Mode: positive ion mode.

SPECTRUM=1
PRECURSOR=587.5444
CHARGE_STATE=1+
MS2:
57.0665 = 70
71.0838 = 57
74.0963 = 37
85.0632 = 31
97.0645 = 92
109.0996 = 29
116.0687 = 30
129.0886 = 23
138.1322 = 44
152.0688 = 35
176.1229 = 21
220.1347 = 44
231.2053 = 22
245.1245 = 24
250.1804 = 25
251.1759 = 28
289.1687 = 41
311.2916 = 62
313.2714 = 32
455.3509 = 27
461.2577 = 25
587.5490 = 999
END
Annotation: Tentatively N-[2-(hexadecanoylamino)ethyl]octadecanamide, CCCCCCCCCCCCCCCCCC(=O)NCCNC(=O)CCCCCCCCCCCCCCC or a related isomer (C36H72N2O2, [M+Na]+). Another ion of the same compound would help confirm this. Estimated probability 0.60. Elutes at 166 s.
Peak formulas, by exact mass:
587.5490: precursor
311.2916: C20H39O2+
116.0687: C5H10NO2+
97.0645: C6H9O+
85.0632: C5H9O+
74.0963: C4H12N+
71.0838: C5H11+

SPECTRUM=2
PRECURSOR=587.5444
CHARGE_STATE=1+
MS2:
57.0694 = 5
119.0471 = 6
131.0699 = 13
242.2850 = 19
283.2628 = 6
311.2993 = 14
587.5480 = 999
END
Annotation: Tentatively N-[2-(hexadecanoylamino)ethyl]octadecanamide, CCCCCCCCCCCCCCCCCC(=O)NCCNC(=O)CCCCCCCCCCCCCCC or a related isomer (C36H72N2O2, [M+Na]+). Another ion of the same compound would help confirm this. Estimated probability 0.61. Elutes at 173 s.
Peak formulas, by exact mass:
587.5480: precursor
283.2628: C18H35O2+
242.2850: C16H36N+
119.0471: C6H8NaO+
57.0694: C4H9+

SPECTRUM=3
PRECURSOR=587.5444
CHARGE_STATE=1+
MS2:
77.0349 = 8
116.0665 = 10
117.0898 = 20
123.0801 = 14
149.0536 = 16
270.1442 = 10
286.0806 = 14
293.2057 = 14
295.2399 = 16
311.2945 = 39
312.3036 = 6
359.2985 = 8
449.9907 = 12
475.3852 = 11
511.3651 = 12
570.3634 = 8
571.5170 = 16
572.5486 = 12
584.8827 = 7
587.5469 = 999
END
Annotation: Ion formula probably C36H72N2NaO2+. Another ion of the same compound would help confirm this. Elutes at 177 s.

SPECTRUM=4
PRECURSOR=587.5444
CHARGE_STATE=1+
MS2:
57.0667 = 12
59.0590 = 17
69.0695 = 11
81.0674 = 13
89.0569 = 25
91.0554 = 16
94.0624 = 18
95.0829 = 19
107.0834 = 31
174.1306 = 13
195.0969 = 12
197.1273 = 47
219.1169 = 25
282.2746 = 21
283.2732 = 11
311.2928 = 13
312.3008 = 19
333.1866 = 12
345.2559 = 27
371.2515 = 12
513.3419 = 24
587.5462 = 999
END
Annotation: Composition C36H72N2NaO2+; not identified further. Another ion of the same compound would help confirm this. Elutes at 173 s.

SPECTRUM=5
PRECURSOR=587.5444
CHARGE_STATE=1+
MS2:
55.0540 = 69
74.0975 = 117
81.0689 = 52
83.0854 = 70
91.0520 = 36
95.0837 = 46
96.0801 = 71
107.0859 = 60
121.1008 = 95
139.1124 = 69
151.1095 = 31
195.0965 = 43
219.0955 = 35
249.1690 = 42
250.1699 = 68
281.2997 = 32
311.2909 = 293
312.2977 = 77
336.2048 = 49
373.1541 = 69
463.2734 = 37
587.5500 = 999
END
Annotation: Ion formula probably C36H72N2NaO2+. Another ion of the same compound would help confirm this. Estimated probability 0.66. Elutes at 175 s.
Peak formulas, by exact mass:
587.5500: precursor
311.2909: C20H39O2+
151.1095: C8H16NaO+
139.1124: C9H15O+
121.1008: C9H13+
107.0859: C8H11+
96.0801: C6H10N+
83.0854: C6H11+
81.0689: C6H9+
74.0975: C4H12N+
55.0540: C4H7+

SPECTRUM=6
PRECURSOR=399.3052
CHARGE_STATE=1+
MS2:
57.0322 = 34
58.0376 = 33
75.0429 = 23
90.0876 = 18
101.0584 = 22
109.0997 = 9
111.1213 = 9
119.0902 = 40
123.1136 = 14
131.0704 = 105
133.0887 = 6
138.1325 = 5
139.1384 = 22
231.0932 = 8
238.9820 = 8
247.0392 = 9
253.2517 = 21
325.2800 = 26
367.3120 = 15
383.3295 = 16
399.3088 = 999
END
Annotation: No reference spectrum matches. No formula scored well. Small ions: 75.0429 C3H7O2+, 57.0322 C3H5O+. Elutes at 164 s.

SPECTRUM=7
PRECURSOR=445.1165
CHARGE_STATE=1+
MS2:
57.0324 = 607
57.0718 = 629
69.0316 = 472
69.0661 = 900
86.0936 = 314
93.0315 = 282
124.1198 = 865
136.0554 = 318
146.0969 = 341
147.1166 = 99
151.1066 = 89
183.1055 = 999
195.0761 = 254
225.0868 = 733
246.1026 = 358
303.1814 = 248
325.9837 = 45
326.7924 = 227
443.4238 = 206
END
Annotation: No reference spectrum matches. No formula scored well. Small ions: 147.1166 C11H15+, 57.0324 C3H5O+. Elutes at 167 s.

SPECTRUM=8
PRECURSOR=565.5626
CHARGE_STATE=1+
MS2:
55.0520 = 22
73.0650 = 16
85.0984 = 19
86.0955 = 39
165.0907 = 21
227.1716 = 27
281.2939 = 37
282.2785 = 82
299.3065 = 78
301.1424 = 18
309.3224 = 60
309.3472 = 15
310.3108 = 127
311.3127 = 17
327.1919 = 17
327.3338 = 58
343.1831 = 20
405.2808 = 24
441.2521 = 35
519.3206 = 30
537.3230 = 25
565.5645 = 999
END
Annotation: Ion formula probably C36H73N2O2+. Estimated probability 0.58. Elutes at 167 s.
Peak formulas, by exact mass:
565.5645: precursor
327.3338: C20H43N2O+
310.3108: C20H40NO+
309.3224: C20H41N2+
299.3065: C18H39N2O+
282.2785: C18H36NO+
281.2939: C18H37N2+
165.0907: C10H13O2+
86.0955: C5H12N+
73.0650: C4H9O+
Possible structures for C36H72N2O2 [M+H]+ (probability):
N-[2-(hexadecanoylamino)ethyl]octadecanamide, CCCCCCCCCCCCCCCCCC(=O)NCCNC(=O)CCCCCCCCCCCCCCC: 0.38
N-[4-(hexadecanoylamino)butyl]hexadecanamide, CCCCCCCCCCCCCCCC(=O)NCCCCNC(=O)CCCCCCCCCCCCCCC: 0.05
none of these: 0.57

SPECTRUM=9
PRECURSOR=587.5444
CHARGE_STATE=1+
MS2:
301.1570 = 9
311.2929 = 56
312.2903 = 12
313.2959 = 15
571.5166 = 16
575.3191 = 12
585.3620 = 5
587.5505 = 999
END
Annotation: Ion formula probably C36H72N2NaO2+. Another ion of the same compound would help confirm this. Estimated probability 0.58. Elutes at 175 s.
Peak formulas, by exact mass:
587.5505: precursor
571.5166: C35H68N2NaO2+ (loss of CH4)
312.2903: C19H38NO2+
311.2929: C20H39O2+

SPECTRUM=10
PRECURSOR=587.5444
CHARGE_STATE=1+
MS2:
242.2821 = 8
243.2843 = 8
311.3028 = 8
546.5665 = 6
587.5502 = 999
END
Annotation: Composition C36H72N2NaO2+; not identified further. Another ion of the same compound would help confirm this. Estimated probability 0.98. Elutes at 173 s.
Peak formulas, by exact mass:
587.5502: precursor
311.3028: C19H39N2O+
242.2821: C16H36N+

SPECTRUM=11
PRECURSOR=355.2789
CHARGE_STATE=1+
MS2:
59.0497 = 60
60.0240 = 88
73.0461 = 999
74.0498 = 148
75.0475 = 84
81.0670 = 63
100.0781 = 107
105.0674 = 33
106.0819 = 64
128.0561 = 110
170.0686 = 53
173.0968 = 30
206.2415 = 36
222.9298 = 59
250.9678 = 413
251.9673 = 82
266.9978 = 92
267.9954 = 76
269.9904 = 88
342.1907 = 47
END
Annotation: Reads as siloxane background ion. A better scan would help confirm this. Estimated probability 0.92. Elutes at 165 s.

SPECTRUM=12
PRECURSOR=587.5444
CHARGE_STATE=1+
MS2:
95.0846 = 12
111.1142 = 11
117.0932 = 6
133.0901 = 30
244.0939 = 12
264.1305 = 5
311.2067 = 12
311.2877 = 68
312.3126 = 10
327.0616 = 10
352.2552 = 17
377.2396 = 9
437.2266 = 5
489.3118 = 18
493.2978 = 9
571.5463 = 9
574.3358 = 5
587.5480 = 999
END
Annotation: Ion formula probably C36H72N2NaO2+. Another ion of the same compound would help confirm this. Elutes at 175 s.

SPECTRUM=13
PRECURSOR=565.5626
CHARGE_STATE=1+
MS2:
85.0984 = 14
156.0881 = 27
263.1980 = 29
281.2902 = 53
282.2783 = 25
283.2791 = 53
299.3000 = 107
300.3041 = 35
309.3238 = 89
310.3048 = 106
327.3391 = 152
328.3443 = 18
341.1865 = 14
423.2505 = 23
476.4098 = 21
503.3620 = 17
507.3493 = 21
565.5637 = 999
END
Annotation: C36H73N2O2+; most likely C36H72N2O2 as [M+H]+. No structure assigned. Elutes at 170 s.

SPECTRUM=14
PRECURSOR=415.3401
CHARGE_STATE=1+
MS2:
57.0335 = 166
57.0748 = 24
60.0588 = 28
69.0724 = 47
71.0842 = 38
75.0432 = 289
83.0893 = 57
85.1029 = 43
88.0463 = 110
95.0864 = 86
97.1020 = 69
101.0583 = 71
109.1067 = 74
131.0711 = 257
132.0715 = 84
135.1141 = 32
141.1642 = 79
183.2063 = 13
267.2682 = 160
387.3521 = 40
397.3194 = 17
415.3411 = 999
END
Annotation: C24H47O5+; most likely C24H46O5 as [M+H]+. No structure assigned. Estimated probability 0.75. Elutes at 171 s.
Peak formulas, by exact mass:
415.3411: precursor
267.2682: C18H35O+
141.1642: C10H21+
131.0711: C6H11O3+
101.0583: C5H9O2+
97.1020: C7H13+
95.0864: C7H11+
75.0432: C3H7O2+
71.0842: C5H11+
57.0335: C3H5O+

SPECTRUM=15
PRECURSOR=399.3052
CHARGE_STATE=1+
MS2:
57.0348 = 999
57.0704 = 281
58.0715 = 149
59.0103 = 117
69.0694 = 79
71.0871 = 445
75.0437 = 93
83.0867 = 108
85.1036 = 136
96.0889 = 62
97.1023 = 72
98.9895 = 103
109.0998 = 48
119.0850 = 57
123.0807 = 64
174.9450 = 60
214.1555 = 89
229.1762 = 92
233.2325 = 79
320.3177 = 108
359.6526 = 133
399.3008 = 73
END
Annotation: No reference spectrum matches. No formula scored well. Small ions: 97.1023 C7H13+, 83.0867 C6H11+, 75.0437 C3H7O2+, 69.0694 C5H9+, 57.0704 C4H9+, 57.0348 C3H5O+. Elutes at 164 s.

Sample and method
Organism or sample type: Antarctic bacteria
Acquired on: Agilent QTOF
Preparation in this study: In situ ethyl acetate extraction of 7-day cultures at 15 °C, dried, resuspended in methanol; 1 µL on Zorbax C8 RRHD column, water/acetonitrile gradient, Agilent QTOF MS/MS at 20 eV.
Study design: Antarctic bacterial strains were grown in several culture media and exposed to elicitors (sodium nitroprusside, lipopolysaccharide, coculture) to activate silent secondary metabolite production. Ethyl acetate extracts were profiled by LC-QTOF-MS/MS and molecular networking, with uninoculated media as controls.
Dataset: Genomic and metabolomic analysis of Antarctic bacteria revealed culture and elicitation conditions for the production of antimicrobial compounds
Tags: Metabolome, Antarctic, Bacteria
